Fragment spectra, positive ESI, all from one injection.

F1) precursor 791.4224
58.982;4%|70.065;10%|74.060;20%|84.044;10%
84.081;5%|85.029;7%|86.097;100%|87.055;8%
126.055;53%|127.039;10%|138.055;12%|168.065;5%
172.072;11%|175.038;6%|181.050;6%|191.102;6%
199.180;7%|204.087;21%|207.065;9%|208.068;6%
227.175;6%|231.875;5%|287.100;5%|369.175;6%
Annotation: Low-mass fragments fit 87.055 C3H7N2O+, 86.097 C5H12N+, 85.029 C4H5O2+, 84.044 C4H6NO+, 74.060 C3H8NO+, 70.065 C4H8N+. Often a marker: 86.097 (leucine or isoleucine immonium); isomers are possible. tR 1.7 min.

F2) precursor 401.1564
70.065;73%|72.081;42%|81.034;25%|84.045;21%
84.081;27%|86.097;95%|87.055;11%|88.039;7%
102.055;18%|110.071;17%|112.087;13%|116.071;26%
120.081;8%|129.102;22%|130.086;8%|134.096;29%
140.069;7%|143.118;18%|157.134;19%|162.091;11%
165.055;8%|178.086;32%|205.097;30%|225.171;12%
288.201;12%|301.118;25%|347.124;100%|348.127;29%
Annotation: Ranked ion formulas (unconfirmed): C17H25N2O9+ (score 0.37, explains 90%); C18H21N6O5+ (score 0.19, explains 92%). Losses from the precursor: 3 H2O to 347.124. Low-mass fragments fit 157.134 C8H17N2O+, 134.096 C9H12N+, 120.081 C8H10N+, 116.071 C5H10NO2+, 102.055 C4H8NO2+, 88.039 C3H6NO2+, 87.055 C3H7N2O+, 86.097 C5H12N+, 84.081 C5H10N+, 84.045 C4H6NO+, 72.081 C4H10N+, 70.065 C4H8N+. Often a marker: 86.097 (leucine or isoleucine immonium), 84.081 (lysine or pipecolate immonium), 84.045 (glutamate or glutamine fragment); isomers are possible. tR 1.7 min.

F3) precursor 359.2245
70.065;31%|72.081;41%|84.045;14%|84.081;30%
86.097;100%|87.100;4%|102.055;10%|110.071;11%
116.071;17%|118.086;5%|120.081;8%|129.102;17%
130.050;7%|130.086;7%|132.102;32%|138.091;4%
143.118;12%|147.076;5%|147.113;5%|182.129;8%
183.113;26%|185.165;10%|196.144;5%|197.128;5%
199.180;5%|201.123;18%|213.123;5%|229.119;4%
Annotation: Low-mass fragments fit 147.113 C6H15N2O2+, 147.076 C5H11N2O3+, 130.050 C5H8NO3+, 120.081 C8H10N+, 118.086 C5H12NO2+, 116.071 C5H10NO2+, 102.055 C4H8NO2+, 86.097 C5H12N+, 84.081 C5H10N+, 84.045 C4H6NO+, 72.081 C4H10N+, 70.065 C4H8N+. Often a marker: 86.097 (leucine or isoleucine immonium), 84.081 (lysine or pipecolate immonium), 70.065 (proline immonium); isomers are possible. tR 1.7 min.

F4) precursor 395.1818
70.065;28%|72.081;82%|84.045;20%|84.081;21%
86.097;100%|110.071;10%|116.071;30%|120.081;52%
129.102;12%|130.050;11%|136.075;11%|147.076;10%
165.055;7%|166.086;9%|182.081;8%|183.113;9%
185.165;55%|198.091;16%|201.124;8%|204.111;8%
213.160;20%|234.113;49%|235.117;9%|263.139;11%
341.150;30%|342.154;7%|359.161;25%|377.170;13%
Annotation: C19H27N2O7+; most likely C19H26N2O7 as [M+H]+. No structure assigned. Likely class: Carboxylic acids and derivatives. tR 2.0 min.
Peaks: m/z 377.170 C19H25N2O6+ | m/z 359.161 C19H23N2O5+ | m/z 341.150 C19H21N2O4+ | m/z 263.139 C14H19N2O3+ | m/z 234.113 C13H16NO3+ | m/z 213.160 C11H21N2O2+ | m/z 201.124 C9H17N2O3+ | m/z 198.091 C13H12NO+ | m/z 185.165 C10H21N2O+ | m/z 183.113 C9H15N2O2+ | m/z 182.081 C9H12NO3+ | m/z 166.086 C9H12NO2+ | m/z 165.055 C9H9O3+ | m/z 147.076 C5H11N2O3+ | m/z 136.075 C8H10NO+ | m/z 130.050 C5H8NO3+ | m/z 129.102 C6H13N2O+ | m/z 120.081 C8H10N+ | m/z 116.071 C5H10NO2+ | m/z 86.097 C5H12N+ | m/z 84.081 C5H10N+ | m/z 84.045 C4H6NO+ | m/z 72.081 C4H10N+ | m/z 70.065 C4H8N+

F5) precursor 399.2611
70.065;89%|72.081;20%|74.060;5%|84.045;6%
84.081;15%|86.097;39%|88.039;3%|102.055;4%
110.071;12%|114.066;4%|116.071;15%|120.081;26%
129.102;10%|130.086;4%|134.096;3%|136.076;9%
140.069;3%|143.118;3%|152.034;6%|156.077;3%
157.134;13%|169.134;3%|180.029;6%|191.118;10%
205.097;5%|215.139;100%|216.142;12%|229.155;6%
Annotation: Tentatively CCC(C)C(NC(=O)C1CCCN1C(=O)C(NC(=O)C(C)N)C(C)C)C(=O)O or a related isomer (C19H34N4O5, [M+H]+). tR 2.1 min.
Peaks: m/z 229.155 C11H21N2O3+ | m/z 215.139 C10H19N2O3+ | m/z 205.097 C11H13N2O2+ | m/z 191.118 C11H15N2O+ | m/z 180.029 C8H6NO4+ | m/z 157.134 C8H17N2O+ | m/z 152.034 C7H6NO3+ | m/z 136.076 C8H10NO+ | m/z 130.086 C6H12NO2+ | m/z 129.102 C6H13N2O+ | m/z 120.081 C8H10N+ | m/z 116.071 C5H10NO2+ | m/z 110.071 C5H8N3+ | m/z 102.055 C4H8NO2+ | m/z 86.097 C5H12N+ | m/z 84.081 C5H10N+ | m/z 84.045 C4H6NO+ | m/z 74.060 C3H8NO+ | m/z 72.081 C4H10N+ | m/z 70.065 C4H8N+
Possible structures for C19H34N4O5 [M+H]+ (probability): CCC(C)C(NC(=O)C1CCCN1C(=O)C(NC(=O)C(C)N)C(C)C)C(=O)O, p=0.12 | CCC(C)C(NC(=O)C1CCCN1C(=O)C(C)NC(=O)C(N)C(C)C)C(=O)O (in silico), p=0.04 | not listed, p=0.84

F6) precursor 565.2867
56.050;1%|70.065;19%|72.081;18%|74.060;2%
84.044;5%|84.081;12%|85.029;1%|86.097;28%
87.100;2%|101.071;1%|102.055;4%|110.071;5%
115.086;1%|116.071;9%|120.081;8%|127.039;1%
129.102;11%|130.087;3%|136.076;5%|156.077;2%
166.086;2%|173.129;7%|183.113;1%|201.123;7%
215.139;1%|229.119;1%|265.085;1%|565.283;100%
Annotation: Low-mass fragments fit 130.087 C6H12NO2+, 127.039 C6H7O3+, 120.081 C8H10N+, 116.071 C5H10NO2+, 102.055 C4H8NO2+, 86.097 C5H12N+, 85.029 C4H5O2+, 84.081 C5H10N+, 84.044 C4H6NO+, 74.060 C3H8NO+, 72.081 C4H10N+, 70.065 C4H8N+. Often a marker: 120.081 (phenylalanine immonium), 86.097 (leucine or isoleucine immonium), 84.081 (lysine or pipecolate immonium); isomers are possible. tR 2.3 min.

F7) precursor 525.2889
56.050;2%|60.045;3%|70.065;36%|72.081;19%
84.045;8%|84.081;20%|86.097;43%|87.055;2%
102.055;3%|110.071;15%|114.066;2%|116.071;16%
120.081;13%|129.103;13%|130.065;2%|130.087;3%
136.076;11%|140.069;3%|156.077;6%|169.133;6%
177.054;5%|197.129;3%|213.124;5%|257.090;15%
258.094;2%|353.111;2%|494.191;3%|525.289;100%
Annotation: Low-mass fragments fit 130.087 C6H12NO2+, 129.103 C6H13N2O+, 120.081 C8H10N+, 116.071 C5H10NO2+, 102.055 C4H8NO2+, 86.097 C5H12N+, 84.081 C5H10N+, 84.045 C4H6NO+, 72.081 C4H10N+, 70.065 C4H8N+, 60.045 C2H6NO+. Often a marker: 120.081 (phenylalanine immonium), 86.097 (leucine or isoleucine immonium), 84.081 (lysine or pipecolate immonium); isomers are possible. tR 2.4 min.

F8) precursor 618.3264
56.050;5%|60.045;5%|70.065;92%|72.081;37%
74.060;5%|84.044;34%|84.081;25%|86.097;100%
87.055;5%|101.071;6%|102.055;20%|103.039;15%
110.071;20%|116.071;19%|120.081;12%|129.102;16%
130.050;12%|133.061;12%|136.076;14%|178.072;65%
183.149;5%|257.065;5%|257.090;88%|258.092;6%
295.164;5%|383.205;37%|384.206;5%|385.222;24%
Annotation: Low-mass fragments fit 130.050 C5H8NO3+, 120.081 C8H10N+, 116.071 C5H10NO2+, 103.039 C4H7O3+, 102.055 C4H8NO2+, 101.071 C4H9N2O+, 86.097 C5H12N+, 84.081 C5H10N+, 84.044 C4H6NO+, 74.060 C3H8NO+, 72.081 C4H10N+, 70.065 C4H8N+. Often a marker: 86.097 (leucine or isoleucine immonium), 84.081 (lysine or pipecolate immonium), 84.044 (glutamate or glutamine fragment); isomers are possible. tR 2.4 min.

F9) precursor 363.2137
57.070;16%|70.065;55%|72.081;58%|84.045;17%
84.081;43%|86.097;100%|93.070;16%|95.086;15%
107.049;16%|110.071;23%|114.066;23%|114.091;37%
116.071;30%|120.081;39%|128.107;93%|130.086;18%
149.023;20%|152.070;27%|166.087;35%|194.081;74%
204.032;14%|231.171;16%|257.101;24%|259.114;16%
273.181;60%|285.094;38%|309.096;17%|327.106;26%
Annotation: Tentative composition C16H31N2O7+. A better scan would help confirm this. tR 2.4 min.
Peaks: m/z 273.181 C13H25N2O4+ | m/z 231.171 C11H23N2O3+ | m/z 194.081 C10H12NO3+ | m/z 166.087 C9H12NO2+ | m/z 152.070 C8H10NO2+ | m/z 149.023 C8H5O3+ | m/z 130.086 C6H12NO2+ | m/z 128.107 C7H14NO+ | m/z 120.081 C8H10N+ | m/z 116.071 C5H10NO2+ | m/z 114.091 C6H12NO+ | m/z 107.049 C7H7O+ | m/z 95.086 C7H11+ | m/z 93.070 C7H9+ | m/z 86.097 C5H12N+ | m/z 84.081 C5H10N+ | m/z 84.045 C4H6NO+ | m/z 72.081 C4H10N+ | m/z 70.065 C4H8N+ | m/z 57.070 C4H9+

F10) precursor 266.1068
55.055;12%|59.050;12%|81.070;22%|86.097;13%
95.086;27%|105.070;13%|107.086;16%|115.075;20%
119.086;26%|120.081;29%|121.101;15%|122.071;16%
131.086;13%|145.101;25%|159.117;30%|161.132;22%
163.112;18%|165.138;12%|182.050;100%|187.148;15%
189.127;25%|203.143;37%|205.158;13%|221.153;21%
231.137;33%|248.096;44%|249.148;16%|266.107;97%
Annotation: Tentatively CSc1nc(NCC=C(C)CO)c2[nH]cnc2n1 (C11H15N5OS, [M+H]+). tR 2.5 min.
Peaks: m/z 266.107 C11H16N5OS+ precursor | m/z 248.096 C11H14N5S+ | m/z 189.127 C11H15N3+• | m/z 182.050 C6H8N5S+ | m/z 122.071 C6H8N3+ | m/z 120.081 C8H10N+ | m/z 107.086 C8H11+ | m/z 105.070 C8H9+ | m/z 95.086 C7H11+ | m/z 86.097 C5H12N+ | m/z 81.070 C6H9+ | m/z 59.050 C3H7O+ | m/z 55.055 C4H7+
Possible structures for C11H15N5OS [M+H]+ (probability): CSc1nc(NCC=C(C)CO)c2[nH]cnc2n1, p=0.68 | not listed, p=0.32

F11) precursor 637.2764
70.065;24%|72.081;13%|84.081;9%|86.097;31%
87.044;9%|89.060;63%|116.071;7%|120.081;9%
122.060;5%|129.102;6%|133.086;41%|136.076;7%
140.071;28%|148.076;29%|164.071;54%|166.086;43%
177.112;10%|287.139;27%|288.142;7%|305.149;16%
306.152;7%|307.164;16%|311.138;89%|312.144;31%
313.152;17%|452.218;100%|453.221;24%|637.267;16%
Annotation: Low-mass fragments fit 120.081 C8H10N+, 116.071 C5H10NO2+, 89.060 C4H9O2+, 87.044 C4H7O2+, 86.097 C5H12N+, 84.081 C5H10N+, 72.081 C4H10N+, 70.065 C4H8N+. Often a marker: 89.060 (polyethylene glycol unit), 86.097 (leucine or isoleucine immonium), 70.065 (proline immonium); isomers are possible. tR 2.5 min.

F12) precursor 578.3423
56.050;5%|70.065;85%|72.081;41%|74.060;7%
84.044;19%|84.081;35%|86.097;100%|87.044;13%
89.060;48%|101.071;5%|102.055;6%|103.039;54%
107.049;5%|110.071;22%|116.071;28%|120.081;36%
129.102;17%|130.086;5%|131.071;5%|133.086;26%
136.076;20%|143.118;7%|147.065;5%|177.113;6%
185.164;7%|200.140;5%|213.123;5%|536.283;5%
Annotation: Ranked ion formulas (unconfirmed): C30H48N3O8+ (score 0.12, explains 100%). Low-mass fragments fit 131.071 C6H11O3+, 120.081 C8H10N+, 116.071 C5H10NO2+, 103.039 C4H7O3+, 102.055 C4H8NO2+, 89.060 C4H9O2+, 87.044 C4H7O2+, 86.097 C5H12N+, 84.081 C5H10N+, 84.044 C4H6NO+, 74.060 C3H8NO+, 72.081 C4H10N+, 70.065 C4H8N+, 56.050 C3H6N+. Often a marker: 120.081 (phenylalanine immonium), 89.060 (polyethylene glycol unit), 86.097 (leucine or isoleucine immonium); isomers are possible. tR 2.5 min.

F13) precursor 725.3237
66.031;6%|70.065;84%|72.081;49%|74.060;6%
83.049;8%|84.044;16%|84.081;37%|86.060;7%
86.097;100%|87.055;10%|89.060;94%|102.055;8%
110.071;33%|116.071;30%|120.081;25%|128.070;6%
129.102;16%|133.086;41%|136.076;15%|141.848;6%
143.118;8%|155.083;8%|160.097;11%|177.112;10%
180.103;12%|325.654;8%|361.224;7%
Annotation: Low-mass fragments fit 120.081 C8H10N+, 116.071 C5H10NO2+, 102.055 C4H8NO2+, 89.060 C4H9O2+, 87.055 C3H7N2O+, 86.097 C5H12N+, 86.060 C4H8NO+, 84.081 C5H10N+, 84.044 C4H6NO+, 74.060 C3H8NO+, 72.081 C4H10N+, 70.065 C4H8N+. Often a marker: 120.081 (phenylalanine immonium), 89.060 (polyethylene glycol unit), 86.097 (leucine or isoleucine immonium); isomers are possible. tR 2.7 min.

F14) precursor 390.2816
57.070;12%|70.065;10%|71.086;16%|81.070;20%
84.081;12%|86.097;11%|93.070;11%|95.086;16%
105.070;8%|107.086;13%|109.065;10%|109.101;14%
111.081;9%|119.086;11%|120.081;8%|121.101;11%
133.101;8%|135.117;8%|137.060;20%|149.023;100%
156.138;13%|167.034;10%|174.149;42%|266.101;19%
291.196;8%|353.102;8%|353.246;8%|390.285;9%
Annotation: Tentative composition C20H40NO6+. tR 3.0 min.
Peaks: m/z 390.285 C20H40NO6+ precursor | m/z 291.196 C18H27O3+ | m/z 174.149 C9H20NO2+ | m/z 167.034 C8H7O4+ | m/z 156.138 C9H18NO+ | m/z 149.023 C8H5O3+ | m/z 137.060 C8H9O2+ | m/z 135.117 C10H15+ | m/z 133.101 C10H13+ | m/z 121.101 C9H13+ | m/z 119.086 C9H11+ | m/z 111.081 C7H11O+ | m/z 109.101 C8H13+ | m/z 109.065 C7H9O+ | m/z 107.086 C8H11+ | m/z 105.070 C8H9+ | m/z 95.086 C7H11+ | m/z 93.070 C7H9+ | m/z 81.070 C6H9+ | m/z 71.086 C5H11+ | m/z 57.070 C4H9+

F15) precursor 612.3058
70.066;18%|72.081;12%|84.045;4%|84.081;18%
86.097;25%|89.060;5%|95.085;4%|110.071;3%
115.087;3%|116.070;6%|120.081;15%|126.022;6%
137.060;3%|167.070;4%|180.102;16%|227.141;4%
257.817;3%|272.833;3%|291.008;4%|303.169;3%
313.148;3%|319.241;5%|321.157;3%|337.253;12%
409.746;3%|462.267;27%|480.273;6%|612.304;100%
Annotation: Low-mass fragments fit 120.081 C8H10N+, 116.070 C5H10NO2+, 115.087 C5H11N2O+, 95.085 C7H11+, 89.060 C4H9O2+, 86.097 C5H12N+, 84.081 C5H10N+, 84.045 C4H6NO+, 72.081 C4H10N+, 70.066 C4H8N+. Often a marker: 120.081 (phenylalanine immonium), 89.060 (polyethylene glycol unit), 86.097 (leucine or isoleucine immonium); isomers are possible. tR 3.4 min.

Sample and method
Species: Mus musculus
Instrument: Q Exactive
Preparation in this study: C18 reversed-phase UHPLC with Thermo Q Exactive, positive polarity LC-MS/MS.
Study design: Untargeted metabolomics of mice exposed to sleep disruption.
Treatment: sleep disruption (group not specified)
Strain: C57BL/6N
Method: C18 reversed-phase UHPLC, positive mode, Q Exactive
Dataset: ONR MouseStudy
Tags: Sleep disruption
